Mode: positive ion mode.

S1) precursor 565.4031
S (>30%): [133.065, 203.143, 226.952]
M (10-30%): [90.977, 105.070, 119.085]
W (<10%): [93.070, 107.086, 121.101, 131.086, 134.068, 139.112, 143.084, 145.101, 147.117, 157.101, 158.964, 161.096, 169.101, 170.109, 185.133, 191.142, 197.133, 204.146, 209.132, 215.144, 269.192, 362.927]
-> Best ion formula, uncertain: C40H53O2+. Much of the strong signal is not assigned to this ion. Elutes at 1320 s.

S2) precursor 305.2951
S (>30%): [305.295 [C20H37N2+ (precursor)]]
M (10-30%): [123.092 [C7H11N2+]]
W (<10%): [82.065 [C5H8N+], 108.069 [C6H8N2+•], 121.076 [C7H9N2+], 122.084 [C7H10N2+•], 124.094, 129.987, 135.091 [C8H11N2+], 136.099, 149.107 [C9H13N2+], 290.272 [C19H34N2+•]]
-> Best ion formula, uncertain: C20H37N2+. Confidence 0.64. Elutes at 1323 s.

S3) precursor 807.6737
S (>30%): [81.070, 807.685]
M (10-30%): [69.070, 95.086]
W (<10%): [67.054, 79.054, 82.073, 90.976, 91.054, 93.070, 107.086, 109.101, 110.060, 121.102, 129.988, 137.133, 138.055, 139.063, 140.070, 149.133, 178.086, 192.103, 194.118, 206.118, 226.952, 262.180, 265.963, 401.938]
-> Fragments with one fitting formula: 149.133 C11H17+, 138.055 C7H8NO2+, 137.133 C10H17+, 121.102 C9H13+, 110.060 C6H8NO+, 109.101 C8H13+, 107.086 C8H11+, 95.086 C7H11+, 93.070 C7H9+, 81.070 C6H9+, 79.054 C6H7+, 69.070 C5H9+, 67.054 C5H7+. Formula: undetermined. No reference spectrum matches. Elutes at 1342 s.

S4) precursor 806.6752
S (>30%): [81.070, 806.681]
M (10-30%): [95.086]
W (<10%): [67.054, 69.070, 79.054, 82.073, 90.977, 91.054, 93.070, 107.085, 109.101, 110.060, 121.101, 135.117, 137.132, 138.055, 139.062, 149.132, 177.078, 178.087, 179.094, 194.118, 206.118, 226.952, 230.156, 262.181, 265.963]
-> Fragments with one fitting formula: 149.132 C11H17+, 138.055 C7H8NO2+, 137.132 C10H17+, 135.117 C10H15+, 121.101 C9H13+, 109.101 C8H13+, 107.085 C8H11+, 95.086 C7H11+, 93.070 C7H9+, 91.054 C7H7+, 81.070 C6H9+, 79.054 C6H7+, 69.070 C5H9+, 67.054 C5H7+. Formula: undetermined. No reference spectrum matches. Elutes at 1348 s.

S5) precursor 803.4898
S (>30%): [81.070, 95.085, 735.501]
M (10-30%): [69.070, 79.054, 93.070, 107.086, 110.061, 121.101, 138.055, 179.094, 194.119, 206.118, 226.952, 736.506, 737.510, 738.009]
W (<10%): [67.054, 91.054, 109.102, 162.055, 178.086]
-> Fragments with one fitting formula: 121.101 C9H13+, 110.061 C6H8NO+, 109.102 C8H13+, 107.086 C8H11+, 95.085 C7H11+, 93.070 C7H9+, 91.054 C7H7+, 81.070 C6H9+, 79.054 C6H7+, 69.070 C5H9+, 67.054 C5H7+. Formula: undetermined. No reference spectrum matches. Elutes at 1356 s.

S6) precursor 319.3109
S (>30%): [319.311 [C21H39N2+ (precursor)]]
M (10-30%): [122.084 [C7H10N2+•], 123.092 [C7H11N2+]]
W (<10%): [80.049 [C5H6N+], 82.065 [C5H8N+], 94.065, 96.081, 107.060, 108.068, 109.076 [C6H9N2+], 121.076 [C7H9N2+], 124.095, 135.092 [C8H11N2+], 136.099, 149.108 [C9H13N2+], 304.288, 317.296]
-> Likely N,N-dimethyl-1-tetradecylpyridin-1-ium-4-amine, CCCCCCCCCCCCCC[n+]1ccc(N(C)C)cc1 or a close isomer (C21H39N2, [M]+). Confidence 0.71. Elutes at 1363 s.
Candidates for C21H39N2 [M]+, with the chance of each: N,N-dimethyl-1-tetradecylpyridin-1-ium-4-amine, CCCCCCCCCCCCCC[n+]1ccc(N(C)C)cc1: 0.71; not listed: 0.29

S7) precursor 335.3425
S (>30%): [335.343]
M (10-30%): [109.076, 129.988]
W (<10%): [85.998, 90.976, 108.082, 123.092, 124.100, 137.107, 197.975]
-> Fragments with one fitting formula: 137.107 C8H13N2+, 123.092 C7H11N2+, 109.076 C6H9N2+, 108.082 C7H10N+. Formula: undetermined. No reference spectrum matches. Elutes at 1368 s.

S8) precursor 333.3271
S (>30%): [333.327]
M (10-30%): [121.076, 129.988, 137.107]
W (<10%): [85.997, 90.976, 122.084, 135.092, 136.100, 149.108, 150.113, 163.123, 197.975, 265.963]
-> Fragments with one fitting formula: 163.123 C10H15N2+, 149.108 C9H13N2+, 137.107 C8H13N2+, 135.092 C8H11N2+, 121.076 C7H9N2+. Formula: undetermined. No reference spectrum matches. Elutes at 1377 s.

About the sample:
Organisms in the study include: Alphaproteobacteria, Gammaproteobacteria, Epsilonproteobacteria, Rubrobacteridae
Acquired on: maXis
Preparation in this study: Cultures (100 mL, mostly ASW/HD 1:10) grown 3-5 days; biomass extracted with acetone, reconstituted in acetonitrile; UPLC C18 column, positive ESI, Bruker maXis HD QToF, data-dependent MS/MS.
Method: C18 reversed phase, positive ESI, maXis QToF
Extract: acetone extract of biomass
Material: bacterial cells
Project: A metabolomics toolbox to assess and compare the metabolic potential of unexplored recalcitrant bacteria
Keywords: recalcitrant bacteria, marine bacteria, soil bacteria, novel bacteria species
